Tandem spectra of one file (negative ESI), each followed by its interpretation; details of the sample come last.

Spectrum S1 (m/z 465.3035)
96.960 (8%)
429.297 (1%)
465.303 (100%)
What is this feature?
Tentatively cholesterol sulfate, CC(C)CCCC(C)C1CCC2C3CC=C4CC(OS(=O)(=O)O)CCC4(C)C3CCC12C or a related isomer (C27H46O4S, [M-H]-). A better scan would help confirm this. RT 345 s. Collision energy 30.
Possible structures for C27H46O4S [M-H]- (probability): cholesterol sulfate, CC(C)CCCC(C)C1CCC2C3CC=C4CC(OS(=O)(=O)O)CCC4(C)C3CCC12C: 0.37; CC(C)CCCC(C)C1CCC2C3CC=C4C(OS(=O)(=O)O)CCCC4(C)C3CCC12C: 0.13; CC(CCC(C)(C)C)C1CCC2C3CC=C4CC(OS(=O)(=O)O)CCC4(C)C3CCC12C: 0.07; CC(C)CCCC(C)C1CC2C3CC=C4CC(OS(=O)(=O)O)CCC4(C)C3CCC2(C)C1: 0.05; CC(C)CCCC(C)C1CCC2C3CC=C4CCCC(OS(=O)(=O)O)C4(C)C3CCC12C: 0.05; something else: 0.33

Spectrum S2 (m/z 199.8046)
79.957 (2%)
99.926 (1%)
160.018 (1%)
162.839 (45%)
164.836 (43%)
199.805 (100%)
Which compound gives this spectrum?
Reads as inorganic or metal-containing ion. A better scan would help confirm this. RT 346 s. Collision energy 30.

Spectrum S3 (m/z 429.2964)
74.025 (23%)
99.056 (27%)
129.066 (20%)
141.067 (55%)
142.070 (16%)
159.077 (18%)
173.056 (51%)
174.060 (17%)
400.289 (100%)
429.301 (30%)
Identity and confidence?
Likely formula C22H42N2O6 ([M-H]-, ion C22H41N2O6-). Likely class: Carboxylic acids and derivatives. A better scan would help confirm this. RT 346 s. Collision energy 30.
Possible structures for C22H42N2O6 [M-H]- (probability): N-3-hydroxy-13-methyl-hexadecanoyl glycyl-serine, CC(C)CCCCCCCCCCCC(O)CC(=O)NCC(=O)NC(CO)C(=O)O: 0.22; CCCCCCCCCCCCCCC(O)CC(=O)NCC(=O)NC(CO)C(=O)O (in silico): 0.07; something else: 0.71

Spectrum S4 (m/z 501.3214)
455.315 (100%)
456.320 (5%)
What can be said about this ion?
Mass differences fit CH2O2 to 455.315. Ion formula probably C30H45O6-. RT 345 s. Collision energy 30.

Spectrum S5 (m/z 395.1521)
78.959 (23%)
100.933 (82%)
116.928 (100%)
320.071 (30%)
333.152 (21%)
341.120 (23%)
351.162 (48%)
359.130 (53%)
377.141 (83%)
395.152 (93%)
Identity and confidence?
Mass differences fit H2O to 377.141, 2 H2O to 359.130, CO2 to 351.162, 3 H2O to 341.120. RT 345 s. Collision energy 30.

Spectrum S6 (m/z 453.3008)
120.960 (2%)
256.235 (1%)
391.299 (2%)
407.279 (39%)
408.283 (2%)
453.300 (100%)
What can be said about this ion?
Ion formula probably C29H41O4-. A better scan would help confirm this. The spectrum may be mixed. RT 345 s. Collision energy 30.

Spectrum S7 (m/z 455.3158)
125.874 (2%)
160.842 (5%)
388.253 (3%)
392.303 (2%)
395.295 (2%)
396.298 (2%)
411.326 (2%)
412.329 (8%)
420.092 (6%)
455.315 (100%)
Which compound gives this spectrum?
Mass differences fit CO2 to 411.326, C2H4O2 to 395.295. Ion formula probably C29H43O4-. Another ion of the same compound would help confirm this. RT 346 s. Collision energy 30.

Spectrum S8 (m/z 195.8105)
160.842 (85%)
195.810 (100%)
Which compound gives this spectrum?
Reads as inorganic or metal-containing ion. A better scan would help confirm this. RT 346 s. Collision energy 30.

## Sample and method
Species: Mus musculus
Mass spectrometer: Thermo Orbitrap Exploris 120
Preparation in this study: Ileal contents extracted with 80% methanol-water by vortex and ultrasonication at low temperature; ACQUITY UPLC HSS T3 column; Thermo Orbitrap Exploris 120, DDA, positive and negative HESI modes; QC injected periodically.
Time: 8 weeks
Treatment: sodium fluoride (gavage)
Material: ileal contents
Dose: 24 mg/kg
Extract: 80% methanol-water
Strain: C57BL/6J
Title: High fluoride exposure disrupts the intestinal microbiota and induces intestinal barrier damage
